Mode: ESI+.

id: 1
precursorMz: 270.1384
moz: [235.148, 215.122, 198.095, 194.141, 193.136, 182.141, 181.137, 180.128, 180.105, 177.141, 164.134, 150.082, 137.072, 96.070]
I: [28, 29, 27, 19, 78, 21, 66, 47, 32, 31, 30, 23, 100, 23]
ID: Unknown. RT 283 s.

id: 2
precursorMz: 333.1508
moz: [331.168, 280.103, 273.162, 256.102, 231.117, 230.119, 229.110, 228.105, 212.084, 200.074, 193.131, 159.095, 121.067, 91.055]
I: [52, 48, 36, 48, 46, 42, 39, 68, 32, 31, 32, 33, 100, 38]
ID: Fragments with one fitting formula: 91.055 C7H7+. Often a marker: 91.055 (benzyl or tropylium); isomers are possible. RT 283 s.

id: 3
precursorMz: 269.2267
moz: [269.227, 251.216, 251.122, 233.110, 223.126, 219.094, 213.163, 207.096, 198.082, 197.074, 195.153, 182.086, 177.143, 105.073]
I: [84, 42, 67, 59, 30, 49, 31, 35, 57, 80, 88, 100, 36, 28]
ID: Losses from the precursor: H2O to 251.216, C4H8 to 213.163. RT 286 s.

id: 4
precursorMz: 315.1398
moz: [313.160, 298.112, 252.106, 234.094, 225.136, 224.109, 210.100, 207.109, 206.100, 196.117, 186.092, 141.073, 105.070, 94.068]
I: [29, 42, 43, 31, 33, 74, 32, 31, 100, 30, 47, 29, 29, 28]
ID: Losses from the precursor: NH3 to 298.112. Fragments with one fitting formula: 105.070 C8H9+. RT 290 s.

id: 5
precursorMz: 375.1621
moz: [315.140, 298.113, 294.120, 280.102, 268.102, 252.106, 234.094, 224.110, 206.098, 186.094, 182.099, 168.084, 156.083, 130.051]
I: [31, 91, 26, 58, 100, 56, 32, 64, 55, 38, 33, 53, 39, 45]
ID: Losses from the precursor: C2H4O2 to 315.140. RT 291 s.

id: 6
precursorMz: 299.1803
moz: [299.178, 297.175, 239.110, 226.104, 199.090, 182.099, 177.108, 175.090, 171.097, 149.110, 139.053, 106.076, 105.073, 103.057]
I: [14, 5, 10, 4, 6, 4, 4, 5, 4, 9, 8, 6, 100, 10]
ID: Tentative formulas, best first: C15H27N2O2S+ (score 0.09, explains 70%). RT 291 s.

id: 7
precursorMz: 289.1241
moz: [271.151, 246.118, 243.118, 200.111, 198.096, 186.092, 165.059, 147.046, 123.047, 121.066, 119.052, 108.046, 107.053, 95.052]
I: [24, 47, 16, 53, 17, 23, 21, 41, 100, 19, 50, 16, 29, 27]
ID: Losses from the precursor: HNCO to 246.118, CH2O2 to 243.118. Fragments with one fitting formula: 121.066 C8H9O+. RT 296 s.

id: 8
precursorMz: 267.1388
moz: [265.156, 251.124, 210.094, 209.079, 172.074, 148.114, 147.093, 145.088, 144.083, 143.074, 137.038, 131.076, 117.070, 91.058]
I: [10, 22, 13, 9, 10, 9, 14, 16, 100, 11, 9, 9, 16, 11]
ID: Fragments with one fitting formula: 117.070 C9H9+. RT 296 s.

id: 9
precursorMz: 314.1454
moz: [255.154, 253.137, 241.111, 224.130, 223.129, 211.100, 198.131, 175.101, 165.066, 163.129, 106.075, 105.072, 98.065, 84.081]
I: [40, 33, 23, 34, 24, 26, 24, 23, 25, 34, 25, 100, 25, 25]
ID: Fragments with one fitting formula: 84.081 C5H10N+. Often a marker: 84.081 (lysine or pipecolate immonium); isomers are possible. RT 299 s.

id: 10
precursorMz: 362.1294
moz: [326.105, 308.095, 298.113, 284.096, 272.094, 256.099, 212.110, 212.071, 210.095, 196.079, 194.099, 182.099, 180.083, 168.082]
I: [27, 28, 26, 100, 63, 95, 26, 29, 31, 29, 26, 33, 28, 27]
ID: Probably not a sample metabolite as such: calcium adduct ion, CaC17H24NO5+. Confidence 0.54. RT 301 s.

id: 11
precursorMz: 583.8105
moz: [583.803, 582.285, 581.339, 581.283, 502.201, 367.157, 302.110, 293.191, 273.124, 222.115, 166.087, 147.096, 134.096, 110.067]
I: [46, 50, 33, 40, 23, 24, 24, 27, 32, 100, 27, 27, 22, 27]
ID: Fragments with one fitting formula: 166.087 C9H12NO2+. RT 304 s.

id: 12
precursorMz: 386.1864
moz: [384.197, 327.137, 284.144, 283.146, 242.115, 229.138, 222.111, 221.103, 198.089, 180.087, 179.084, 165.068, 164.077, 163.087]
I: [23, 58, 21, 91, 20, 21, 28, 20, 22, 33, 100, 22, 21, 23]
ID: No confident match or formula. RT 305 s.

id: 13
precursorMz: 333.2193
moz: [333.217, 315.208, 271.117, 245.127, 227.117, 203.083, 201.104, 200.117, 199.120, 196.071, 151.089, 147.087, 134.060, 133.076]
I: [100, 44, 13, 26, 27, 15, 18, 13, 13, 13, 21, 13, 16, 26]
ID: Losses from the precursor: H2O to 315.208. Tentative formulas, best first: C19H29N2O3+ (score 0.20, explains 52%). RT 307 s.

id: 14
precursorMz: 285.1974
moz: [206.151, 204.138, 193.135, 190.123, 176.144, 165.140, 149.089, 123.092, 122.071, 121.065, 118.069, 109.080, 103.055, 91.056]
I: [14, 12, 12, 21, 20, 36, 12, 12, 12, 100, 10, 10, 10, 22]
assignment: [null, "C13H18NO+", null, "C12H16NO+", "C12H18N+", null, null, "C7H11N2+", null, "C8H9O+", null, null, "C8H7+", null]
ID: Best ion formula, uncertain: C18H25N2O+. Another ion of the same compound would help confirm this. Confidence 0.59. RT 309 s.

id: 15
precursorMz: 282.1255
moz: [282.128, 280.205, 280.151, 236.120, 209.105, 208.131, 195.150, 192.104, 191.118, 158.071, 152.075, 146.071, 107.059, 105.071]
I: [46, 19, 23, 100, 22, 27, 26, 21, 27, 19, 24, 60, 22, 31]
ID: Losses from the precursor: CH2O2 to 236.120. Tentative formulas, best first: C13H17FN3O3+ (score 0.27, explains 56%). RT 311 s.

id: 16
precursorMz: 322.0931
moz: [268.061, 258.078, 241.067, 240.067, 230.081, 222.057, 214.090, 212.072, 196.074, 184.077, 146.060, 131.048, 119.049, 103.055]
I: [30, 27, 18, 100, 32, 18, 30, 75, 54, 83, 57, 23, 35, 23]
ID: Losses from the precursor: 3 H2O to 268.061, CH2O2 + H2O to 258.078, C6H8O6 to 146.060. Fragments with one fitting formula: 103.055 C8H7+. RT 311 s.

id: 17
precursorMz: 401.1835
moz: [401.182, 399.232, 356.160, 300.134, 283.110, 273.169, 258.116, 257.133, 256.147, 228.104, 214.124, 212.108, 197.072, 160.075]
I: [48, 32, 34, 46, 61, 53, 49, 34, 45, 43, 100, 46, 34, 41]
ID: Tentative formulas, best first: C18H30N2O6P+ (score 0.11, explains 87%). RT 315 s.

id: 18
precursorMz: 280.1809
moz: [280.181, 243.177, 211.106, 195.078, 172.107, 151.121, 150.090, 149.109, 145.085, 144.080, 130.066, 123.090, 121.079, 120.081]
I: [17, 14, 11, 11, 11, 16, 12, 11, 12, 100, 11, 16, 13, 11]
assignment: ["precursor", null, null, "C12H9N3+•", null, null, null, null, null, "C10H10N+", "C9H8N+", "C7H11N2+", null, "C8H10N+"]
ID: Likely formula C18H21N3 ([M+H]+, ion C18H22N3+). Confidence 0.81. RT 316 s.

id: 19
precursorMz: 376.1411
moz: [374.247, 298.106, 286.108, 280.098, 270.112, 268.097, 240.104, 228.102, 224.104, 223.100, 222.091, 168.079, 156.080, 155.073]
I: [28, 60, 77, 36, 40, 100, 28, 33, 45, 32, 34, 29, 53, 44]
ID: Tentative formulas, best first: C16H26NO7S+ (score 0.10, explains 92%). RT 319 s.

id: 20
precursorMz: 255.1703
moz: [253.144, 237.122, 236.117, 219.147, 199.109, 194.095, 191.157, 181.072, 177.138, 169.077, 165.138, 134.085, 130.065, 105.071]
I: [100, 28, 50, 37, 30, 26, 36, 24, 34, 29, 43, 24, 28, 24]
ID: Fragments with one fitting formula: 165.138 C10H17N2+, 105.071 C8H9+. RT 320 s.

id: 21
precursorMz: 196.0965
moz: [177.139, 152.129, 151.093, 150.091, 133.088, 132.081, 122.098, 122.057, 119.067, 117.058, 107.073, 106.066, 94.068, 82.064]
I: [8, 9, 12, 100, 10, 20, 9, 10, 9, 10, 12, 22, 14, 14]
assignment: [null, null, null, "C9H12NO+", null, "C9H10N+", null, null, null, "C8H7N+•", "C7H9N+•", "C7H8N+", null, "C5H8N+"]
ID: Likely formula C10H13NO3 ([M+H]+, ion C10H14NO3+). Confidence 0.83. RT 320 s.

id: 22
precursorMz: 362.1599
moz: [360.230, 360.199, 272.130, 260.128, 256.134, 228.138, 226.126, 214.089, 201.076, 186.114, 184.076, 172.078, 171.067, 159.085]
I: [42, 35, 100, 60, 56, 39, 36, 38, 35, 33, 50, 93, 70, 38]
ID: Not annotated. RT 327 s.

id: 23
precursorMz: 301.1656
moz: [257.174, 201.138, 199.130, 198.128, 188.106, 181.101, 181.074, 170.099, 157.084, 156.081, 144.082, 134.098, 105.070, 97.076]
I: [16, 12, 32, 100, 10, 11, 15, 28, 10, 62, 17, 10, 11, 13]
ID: Losses from the precursor: CO2 to 257.174. Fragments with one fitting formula: 156.081 C11H10N+, 134.098 C9H12N+, 105.070 C8H9+, 97.076 C5H9N2+. RT 329 s.

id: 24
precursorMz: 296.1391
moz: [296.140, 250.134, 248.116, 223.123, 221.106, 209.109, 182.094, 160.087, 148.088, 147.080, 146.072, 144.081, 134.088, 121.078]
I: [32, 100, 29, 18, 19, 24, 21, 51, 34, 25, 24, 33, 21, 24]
assignment: ["precursor", "C16H16N3+", "C16H14N3+", "C15H15N2+", "C15H13N2+", null, null, "C9H10N3+", null, null, "C8H8N3+", "C10H10N+", null, null]
ID: Likely formula C17H17N3O2 ([M+H]+, ion C17H18N3O2+). Confidence 0.80. RT 329 s.

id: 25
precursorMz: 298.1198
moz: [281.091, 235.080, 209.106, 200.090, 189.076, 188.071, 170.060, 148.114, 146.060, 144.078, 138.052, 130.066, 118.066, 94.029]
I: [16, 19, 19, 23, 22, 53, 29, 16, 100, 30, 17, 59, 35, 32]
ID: Fragments with one fitting formula: 130.066 C9H8N+, 118.066 C8H8N+, 94.029 C5H4NO+. Often a marker: 130.066 (indole methylene); isomers are possible. Tentative formulas, best first: C13H20N3O3S+ (score 0.22, explains 79%). RT 331 s.

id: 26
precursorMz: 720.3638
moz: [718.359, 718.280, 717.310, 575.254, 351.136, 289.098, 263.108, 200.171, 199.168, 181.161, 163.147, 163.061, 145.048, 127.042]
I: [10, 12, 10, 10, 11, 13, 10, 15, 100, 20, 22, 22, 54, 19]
assignment: [null, null, null, "C23H43O16+", "C25H19O2+", null, "C18H15O2+", null, "C12H23O2+", null, "C12H19+", null, "C6H9O4+", null]
ID: Likely formula C30H54O18 ([M+NH4]+, ion C30H58NO18+). A better scan would help confirm this. Confidence 0.88. RT 334 s.

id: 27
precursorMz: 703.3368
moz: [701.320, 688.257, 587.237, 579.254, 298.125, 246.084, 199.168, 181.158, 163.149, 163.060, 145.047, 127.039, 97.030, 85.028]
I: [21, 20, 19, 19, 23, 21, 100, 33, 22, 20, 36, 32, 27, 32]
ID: Fragments with one fitting formula: 163.149 C12H19+, 85.028 C4H5O2+. RT 335 s.

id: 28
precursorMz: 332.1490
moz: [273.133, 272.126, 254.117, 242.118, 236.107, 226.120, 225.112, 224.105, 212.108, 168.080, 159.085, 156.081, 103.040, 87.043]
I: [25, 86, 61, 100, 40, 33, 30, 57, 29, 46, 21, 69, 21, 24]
assignment: [null, "C16H18NO3+", "C16H16NO2+", "C15H16NO2+", "C16H14NO+", "C12H18O4+•", "C12H17O4+", "C15H14NO+", "C14H14NO+", "C12H10N+", null, "C11H10N+", "C4H7O3+", "C4H7O2+"]
ID: Likely formula C18H21NO5 ([M+H]+, ion C18H22NO5+). Confidence 0.83. RT 335 s.

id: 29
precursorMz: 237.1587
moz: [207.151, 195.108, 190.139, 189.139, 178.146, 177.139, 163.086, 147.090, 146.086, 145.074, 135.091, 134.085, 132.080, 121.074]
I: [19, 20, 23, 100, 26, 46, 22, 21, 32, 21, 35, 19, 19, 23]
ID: Tentative formulas, best first: C13H21N2O2+ (score 0.43, explains 50%). RT 336 s.

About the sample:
Organism: Solanum tuberosum
Acquired on: maXis Impact
Method: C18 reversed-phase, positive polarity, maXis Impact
Material: potato tuber
Strain: Russet Burbank
Treatment: Chips
Flesh color: White
Data set: Potato Metabolites - C18-LC-MS/MS - Positive Polarity
Accession: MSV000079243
